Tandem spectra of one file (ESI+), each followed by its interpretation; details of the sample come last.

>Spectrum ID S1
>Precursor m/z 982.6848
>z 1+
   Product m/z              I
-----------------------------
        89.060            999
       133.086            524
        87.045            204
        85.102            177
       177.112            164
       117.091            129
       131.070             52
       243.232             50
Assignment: Ion C47H100NO19+, likely [M+NH4]+ of C47H96O19; structure open. Confidence 0.88. RT 5.3 min.
Assigned peaks: 243.232 C15H31O2+ | 177.112 C8H17O4+ | 131.070 C6H11O3+ | 117.091 C6H13O2+ | 89.060 C4H9O2+ | 87.045 C4H7O2+ | 85.102 C6H13+
Candidates for C47H96O19 [M+NH4]+, with the chance of each: CCCCCCCCCCCOCCOCCOCCOCCOCCOCCOCCOCCOCCOCCOCCOCCOCCOCCOCCOCCOCCOCCO (44%) | none of these (56%)

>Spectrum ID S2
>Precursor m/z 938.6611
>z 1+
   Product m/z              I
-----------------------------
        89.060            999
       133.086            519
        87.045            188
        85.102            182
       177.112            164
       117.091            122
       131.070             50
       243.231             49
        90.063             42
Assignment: [M+NH4]+ of C45H92O18; a weak lead is CCCCCCCCCCCOCCOCCOCCOCCOCCOCCOCCOCCOCCOCCOCCOCCOCCOCCOCCOCCOCCO or something close to it. Likely class: Organooxygen compounds. Confidence 0.52. RT 5.3 min.
Assigned peaks: 243.231 C15H31O2+ | 177.112 C8H17O4+ | 131.070 C6H11O3+ | 117.091 C6H13O2+ | 89.060 C4H9O2+ | 87.045 C4H7O2+ | 85.102 C6H13+
Candidates for C45H92O18 [M+NH4]+, with the chance of each: CCCCCCCCCCCOCCOCCOCCOCCOCCOCCOCCOCCOCCOCCOCCOCCOCCOCCOCCOCCOCCO (52%) | none of these (48%)

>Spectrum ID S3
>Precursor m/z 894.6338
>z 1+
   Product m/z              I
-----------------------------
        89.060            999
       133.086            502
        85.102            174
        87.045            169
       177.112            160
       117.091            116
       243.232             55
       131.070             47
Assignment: [M+NH4]+ of C43H88O17; probably CCCCCCCCCCCOCCOCCOCCOCCOCCOCCOCCOCCOCCOCCOCCOCCOCCOCCOCCOCCO or a near isomer. Likely class: Organooxygen compounds. Confidence 0.70. RT 5.3 min.
Assigned peaks: 243.232 C15H31O2+ | 177.112 C8H17O4+ | 131.070 C6H11O3+ | 117.091 C6H13O2+ | 89.060 C4H9O2+ | 87.045 C4H7O2+ | 85.102 C6H13+
Candidates for C43H88O17 [M+NH4]+, with the chance of each: CCCCCCCCCCCOCCOCCOCCOCCOCCOCCOCCOCCOCCOCCOCCOCCOCCOCCOCCOCCO (70%) | none of these (30%)

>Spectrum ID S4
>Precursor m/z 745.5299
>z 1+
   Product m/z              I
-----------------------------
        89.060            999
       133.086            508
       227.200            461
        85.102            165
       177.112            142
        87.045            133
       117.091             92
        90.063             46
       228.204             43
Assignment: Ion formula probably C37H77O14+. Likely class: Organooxygen compounds. Confidence 0.83. RT 5.3 min.
Assigned peaks: 227.200 C14H27O2+ | 177.112 C8H17O4+ | 117.091 C6H13O2+ | 89.060 C4H9O2+ | 87.045 C4H7O2+ | 85.102 C6H13+

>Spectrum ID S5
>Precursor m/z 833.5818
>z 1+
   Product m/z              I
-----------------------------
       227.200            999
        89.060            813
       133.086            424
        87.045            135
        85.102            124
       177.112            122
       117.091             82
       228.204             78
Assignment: [M+H]+ of C41H84O16; a weak lead is CCCCCCCCCCCOCCOCCOCCOCCOCCOCCOCCOCCOCCOCCOCCOCCOCCOCCOCCO or something close to it. Likely class: Organooxygen compounds. Confidence 0.51. RT 5.3 min.
Assigned peaks: 227.200 C14H27O2+ | 177.112 C8H17O4+ | 117.091 C6H13O2+ | 89.060 C4H9O2+ | 87.045 C4H7O2+ | 85.102 C6H13+
Candidates for C41H84O16 [M+H]+, with the chance of each: CCCCCCCCCCCOCCOCCOCCOCCOCCOCCOCCOCCOCCOCCOCCOCCOCCOCCOCCO (34%) | none of these (66%)

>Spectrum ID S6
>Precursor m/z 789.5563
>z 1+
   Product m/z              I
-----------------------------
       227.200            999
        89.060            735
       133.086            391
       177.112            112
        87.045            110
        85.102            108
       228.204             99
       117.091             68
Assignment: Ion formula probably C39H81O15+. Likely class: Organooxygen compounds. Confidence 0.58. RT 5.3 min.
Assigned peaks: 227.200 C14H27O2+ | 177.112 C8H17O4+ | 117.091 C6H13O2+ | 89.060 C4H9O2+ | 87.045 C4H7O2+ | 85.102 C6H13+
Candidates for C39H80O15 [M+H]+, with the chance of each: CCCCCCCCCCCOCCOCCOCCOCCOCCOCCOCCOCCOCCOCCOCCOCCOCCOCCO (41%) | none of these (59%)

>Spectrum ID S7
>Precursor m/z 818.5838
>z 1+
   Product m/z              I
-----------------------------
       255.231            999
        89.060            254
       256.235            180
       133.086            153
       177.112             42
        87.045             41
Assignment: [M+NH4]+ of C40H80O15; probably CCCCCCCCCCCCCC(=O)OCCOCCOCCOCCOCCOCCOCCOCCOCCOCCOCCOCCOCCO or a near isomer. Likely class: Fatty Acyls. Confidence 0.78. RT 5.6 min.
Assigned peaks: 255.231 C16H31O2+ | 177.112 C8H17O4+ | 89.060 C4H9O2+ | 87.045 C4H7O2+
Candidates for C40H80O15 [M+NH4]+, with the chance of each: CCCCCCCCCCCCCC(=O)OCCOCCOCCOCCOCCOCCOCCOCCOCCOCCOCCOCCOCCO (78%) | none of these (22%)

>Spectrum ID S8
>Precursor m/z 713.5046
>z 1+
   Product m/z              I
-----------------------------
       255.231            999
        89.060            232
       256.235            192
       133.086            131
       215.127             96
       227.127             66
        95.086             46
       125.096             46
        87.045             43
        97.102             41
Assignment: [M+H]+ of C36H72O13; a weak lead is CCCCCCCCCCCCCC(=O)OCCOCCOCCOCCOCCOCCOCCOCCOCCOCCOCCO or something close to it. Confidence 0.69. RT 5.6 min.
Assigned peaks: 255.231 C16H31O2+ | 227.127 C12H19O4+ | 215.127 C11H19O4+ | 125.096 C8H13O+ | 97.102 C7H13+ | 95.086 C7H11+ | 89.060 C4H9O2+ | 87.045 C4H7O2+
Candidates for C36H72O13 [M+H]+, with the chance of each: CCCCCCCCCCCCCC(=O)OCCOCCOCCOCCOCCOCCOCCOCCOCCOCCOCCO (69%) | none of these (31%)

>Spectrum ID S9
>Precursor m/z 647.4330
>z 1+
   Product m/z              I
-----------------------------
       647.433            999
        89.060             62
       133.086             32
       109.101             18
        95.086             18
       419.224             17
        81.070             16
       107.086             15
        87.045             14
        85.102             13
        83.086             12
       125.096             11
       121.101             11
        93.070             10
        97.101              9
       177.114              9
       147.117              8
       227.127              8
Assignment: Ion C32H64NaO11+, likely [M+Na]+ of C32H64O11; structure open. This ion alone may not settle the call. Confidence 0.87. RT 5.6 min.
Assigned peaks: 647.433 C32H64NaO11+ precursor | 419.224 C18H36NaO9+ | 227.127 C12H19O4+ | 147.117 C11H15+ | 125.096 C8H13O+ | 121.101 C9H13+ | 109.101 C8H13+ | 107.086 C8H11+ | 97.101 C7H13+ | 95.086 C7H11+ | 93.070 C7H9+ | 89.060 C4H9O2+ | 87.045 C4H7O2+ | 85.102 C6H13+ | 83.086 C6H11+ | 81.070 C6H9+

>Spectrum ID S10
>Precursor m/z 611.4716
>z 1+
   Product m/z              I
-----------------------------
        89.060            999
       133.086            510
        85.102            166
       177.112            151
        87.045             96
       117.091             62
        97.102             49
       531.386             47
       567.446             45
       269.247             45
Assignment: Ion C32H67O10+, likely [M+H]+ of C32H66O10; structure open. Confidence 0.90. RT 5.8 min.
Assigned peaks: 567.446 C30H63O9+ (loss of C2H4O) | 269.247 C17H33O2+ | 177.112 C8H17O4+ | 117.091 C6H13O2+ | 97.102 C7H13+ | 89.060 C4H9O2+ | 87.045 C4H7O2+ | 85.102 C6H13+
Candidates for C32H66O10 [M+H]+, with the chance of each: CCCCCCCCCCCCCCOCCOCCOCCOCCOCCOCCOCCOCCOCCO (28%) | none of these (72%)

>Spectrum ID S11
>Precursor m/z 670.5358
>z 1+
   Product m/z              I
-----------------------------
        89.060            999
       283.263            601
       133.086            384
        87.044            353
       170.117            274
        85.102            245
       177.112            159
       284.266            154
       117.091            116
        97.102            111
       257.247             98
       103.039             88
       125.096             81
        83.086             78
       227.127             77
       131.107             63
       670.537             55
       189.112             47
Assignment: By mass alone: 117.091 C6H13O2+, 103.039 C4H7O3+, 97.102 C7H13+, 89.060 C4H9O2+, 87.044 C4H7O2+, 85.102 C6H13+, 83.086 C6H11+. RT 5.9 min.

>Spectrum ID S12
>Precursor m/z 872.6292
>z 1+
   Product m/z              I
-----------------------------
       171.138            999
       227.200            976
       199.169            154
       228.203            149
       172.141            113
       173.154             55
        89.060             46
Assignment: [M+NH4]+ of C44H86O15; probably CCCCCCCCCCCC(=O)OCCOCCOCCOCCOCCOCCOCCOCCOCCOCCOCCOCCOC(=O)CCCCCCC or a near isomer. Confidence 0.75. RT 5.9 min.
Assigned peaks: 227.200 C14H27O2+ | 199.169 C12H23O2+ | 173.154 C10H21O2+ | 171.138 C10H19O2+ | 89.060 C4H9O2+
Candidates for C44H86O15 [M+NH4]+, with the chance of each: CCCCCCCCCCCC(=O)OCCOCCOCCOCCOCCOCCOCCOCCOCCOCCOCCOCCOC(=O)CCCCCCC (75%) | CCCCCCCCCCCC(=O)OCCOCCOCCOCCOCCOCCOCCOCCOCCOCCOCCOCCOC(=O)C(CC)CCCC (3%) | none of these (22%)

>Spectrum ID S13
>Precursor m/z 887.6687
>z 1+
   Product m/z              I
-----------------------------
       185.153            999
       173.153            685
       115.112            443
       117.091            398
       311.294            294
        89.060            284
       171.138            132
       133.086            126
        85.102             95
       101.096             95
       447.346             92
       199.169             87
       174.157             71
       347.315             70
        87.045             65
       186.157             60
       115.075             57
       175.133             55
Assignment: Ion formula probably C46H95O15+. Confidence 0.61. RT 5.9 min.
Assigned peaks: 447.346 C28H47O4+ | 347.315 C20H43O4+ | 311.294 C20H39O2+ | 199.169 C12H23O2+ | 185.153 C11H21O2+ | 175.133 C9H19O3+ | 173.153 C10H21O2+ | 171.138 C10H19O2+ | 117.091 C6H13O2+ | 115.112 C7H15O+ | 115.075 C6H11O2+ | 101.096 C6H13O+ | 89.060 C4H9O2+ | 87.045 C4H7O2+ | 85.102 C6H13+
Candidates for C46H94O15 [M+H]+, with the chance of each: CCCCOCC(C)OCC(C)OCC(C)OCC(C)OCC(C)OCC(C)OCC(C)OCC(C)OCC(C)OCC(C)OCC(C)OCC(C)OCC(C)OCC(C)O (18%) | CCCCOC(C)COC(C)COC(C)COC(C)COC(C)COC(C)COC(C)COC(C)COC(C)COC(C)COC(C)COC(C)COC(C)COC(C)CO (12%) | none of these (70%)

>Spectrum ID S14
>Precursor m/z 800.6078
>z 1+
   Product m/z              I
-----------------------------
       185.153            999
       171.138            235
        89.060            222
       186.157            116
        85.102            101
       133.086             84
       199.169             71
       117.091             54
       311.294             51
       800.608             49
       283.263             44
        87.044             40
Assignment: [M+NH4]+ of C41H82O13; a weak lead is CCCCCCCCCCOCCOCCOCCOCCOCCOCCOCCOCCOCCOCCOCCOC(=O)CCCCCCCC or something close to it. Likely class: Fatty Acyls. Confidence 0.60. RT 6.0 min.
Assigned peaks: 800.608 C41H86NO13+ precursor | 311.294 C20H39O2+ | 283.263 C18H35O2+ | 199.169 C12H23O2+ | 185.153 C11H21O2+ | 171.138 C10H19O2+ | 117.091 C6H13O2+ | 89.060 C4H9O2+ | 87.044 C4H7O2+ | 85.102 C6H13+
Candidates for C41H82O13 [M+NH4]+, with the chance of each: CCCCCCCCCCOCCOCCOCCOCCOCCOCCOCCOCCOCCOCCOCCOC(=O)CCCCCCCC (60%) | none of these (40%)

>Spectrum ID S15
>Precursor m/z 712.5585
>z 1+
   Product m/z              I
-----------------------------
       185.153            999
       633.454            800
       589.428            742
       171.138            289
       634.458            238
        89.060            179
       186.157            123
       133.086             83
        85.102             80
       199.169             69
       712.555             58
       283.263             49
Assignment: Ion formula probably C37H78NO11+. This scan alone may not settle the call. Much of the strong signal is not assigned to this ion. RT 6.0 min.

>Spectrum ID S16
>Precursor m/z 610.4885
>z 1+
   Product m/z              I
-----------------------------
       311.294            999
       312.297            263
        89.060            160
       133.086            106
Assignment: [M+NH4]+ of C32H64O9; a weak lead is CCCCCCCCCCCCCCCCCC(=O)OCCOCCOCCOCCOCCOCCOCCO or something close to it. Likely class: Fatty Acyls. Confidence 0.57. RT 6.1 min.
Assigned peaks: 311.294 C20H39O2+
Candidates for C32H64O9 [M+NH4]+, with the chance of each: CCCCCCCCCCCCCCCCCC(=O)OCCOCCOCCOCCOCCOCCOCCO (57%) | none of these (43%)

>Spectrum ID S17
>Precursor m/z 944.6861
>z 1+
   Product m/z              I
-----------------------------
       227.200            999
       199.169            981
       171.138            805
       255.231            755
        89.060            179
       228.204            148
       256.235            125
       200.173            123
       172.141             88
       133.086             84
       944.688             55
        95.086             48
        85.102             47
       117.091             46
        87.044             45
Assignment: Ion C48H98NO16+, likely [M+NH4]+ of C48H94O16; structure open. Likely class: Glycerolipids. Confidence 0.88. RT 6.1 min.
Assigned peaks: 944.688 C48H98NO16+ precursor | 255.231 C16H31O2+ | 227.200 C14H27O2+ | 199.169 C12H23O2+ | 171.138 C10H19O2+ | 117.091 C6H13O2+ | 95.086 C7H11+ | 89.060 C4H9O2+ | 87.044 C4H7O2+ | 85.102 C6H13+
Candidates for C48H94O16 [M+NH4]+, with the chance of each: CCCCCCCCCCCCCC(=O)OCCOCCOCCOCCOCCOCCOCCOCCOCCOCCOCCOCCOCCOC(=O)CCCCCCC (in silico) (11%) | CCCCCCCCCCCC(=O)OCCOCCOCCOCCOCCOCCOCCOCCOCCOCCOCCOCCOCCOC(=O)CCCCCCCCC (in silico) (10%) | none of these (79%)

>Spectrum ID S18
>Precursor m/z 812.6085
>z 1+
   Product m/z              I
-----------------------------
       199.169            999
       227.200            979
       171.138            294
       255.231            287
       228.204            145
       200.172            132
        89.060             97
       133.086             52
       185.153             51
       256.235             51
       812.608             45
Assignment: [M+NH4]+ of C42H82O13; probably CCCCCCCCCCCC(=O)OCCOCCOCCOCCOCCOCCOCCOCCOCCOCCOC(=O)CCCCCCCCC or a near isomer. Likely class: Glycerolipids. Confidence 0.75. RT 6.2 min.
Assigned peaks: 812.608 C42H86NO13+ precursor | 255.231 C16H31O2+ | 227.200 C14H27O2+ | 199.169 C12H23O2+ | 185.153 C11H21O2+ | 171.138 C10H19O2+ | 89.060 C4H9O2+
Candidates for C42H82O13 [M+NH4]+, with the chance of each: CCCCCCCCCCCC(=O)OCCOCCOCCOCCOCCOCCOCCOCCOCCOCCOC(=O)CCCCCCCCC (75%) | none of these (25%)

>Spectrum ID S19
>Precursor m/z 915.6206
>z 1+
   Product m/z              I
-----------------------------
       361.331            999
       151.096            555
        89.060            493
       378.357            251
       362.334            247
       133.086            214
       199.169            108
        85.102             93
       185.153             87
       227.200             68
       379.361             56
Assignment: By mass alone: 89.060 C4H9O2+, 85.102 C6H13+. RT 6.2 min.

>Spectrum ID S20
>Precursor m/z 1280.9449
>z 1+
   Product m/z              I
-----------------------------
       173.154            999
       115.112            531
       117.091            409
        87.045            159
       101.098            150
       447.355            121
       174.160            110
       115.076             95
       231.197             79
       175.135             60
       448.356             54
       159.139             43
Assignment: By mass alone: 117.091 C6H13O2+, 115.112 C7H15O+, 115.076 C6H11O2+. RT 6.8 min.

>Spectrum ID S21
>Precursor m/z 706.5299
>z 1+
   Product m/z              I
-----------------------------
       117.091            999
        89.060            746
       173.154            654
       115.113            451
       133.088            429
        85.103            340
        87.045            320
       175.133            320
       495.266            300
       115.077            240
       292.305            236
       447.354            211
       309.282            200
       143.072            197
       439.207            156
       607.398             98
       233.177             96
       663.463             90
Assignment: By mass alone: 117.091 C6H13O2+, 89.060 C4H9O2+, 87.045 C4H7O2+. RT 6.8 min.

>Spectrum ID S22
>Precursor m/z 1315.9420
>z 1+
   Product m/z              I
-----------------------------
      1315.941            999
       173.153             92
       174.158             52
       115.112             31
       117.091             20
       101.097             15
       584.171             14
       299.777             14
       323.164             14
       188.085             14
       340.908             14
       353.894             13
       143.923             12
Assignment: By mass alone: 117.091 C6H13O2+, 115.112 C7H15O+, 101.097 C6H13O+. RT 6.9 min.

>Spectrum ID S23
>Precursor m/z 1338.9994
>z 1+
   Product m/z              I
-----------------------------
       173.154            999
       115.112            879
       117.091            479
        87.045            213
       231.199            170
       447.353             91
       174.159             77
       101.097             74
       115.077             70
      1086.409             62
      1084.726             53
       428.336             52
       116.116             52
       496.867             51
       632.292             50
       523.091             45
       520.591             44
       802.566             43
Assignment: By mass alone: 117.091 C6H13O2+, 115.112 C7H15O+. RT 7.0 min.

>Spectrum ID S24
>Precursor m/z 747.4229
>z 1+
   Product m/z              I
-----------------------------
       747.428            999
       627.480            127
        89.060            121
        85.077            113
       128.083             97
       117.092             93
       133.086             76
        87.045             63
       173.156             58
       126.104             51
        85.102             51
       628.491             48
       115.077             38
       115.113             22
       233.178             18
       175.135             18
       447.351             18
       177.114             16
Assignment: By mass alone: 89.060 C4H9O2+, 85.077 C4H9N2+. RT 7.3 min.

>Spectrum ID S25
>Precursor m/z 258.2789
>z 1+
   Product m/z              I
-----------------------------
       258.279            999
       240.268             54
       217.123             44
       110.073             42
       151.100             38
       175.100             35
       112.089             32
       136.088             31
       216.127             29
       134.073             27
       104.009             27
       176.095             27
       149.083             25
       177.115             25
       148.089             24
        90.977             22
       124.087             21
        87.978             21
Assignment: Ion formula probably C16H36NO+. The call may need more than this one scan. RT 7.5 min.

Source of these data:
Listed for the study as a whole: Homo sapiens, environmental samples
MS platform: Orbitrap (Q-Exactive)
Study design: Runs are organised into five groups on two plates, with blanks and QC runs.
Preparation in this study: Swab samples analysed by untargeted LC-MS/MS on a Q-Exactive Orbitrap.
Material: swab
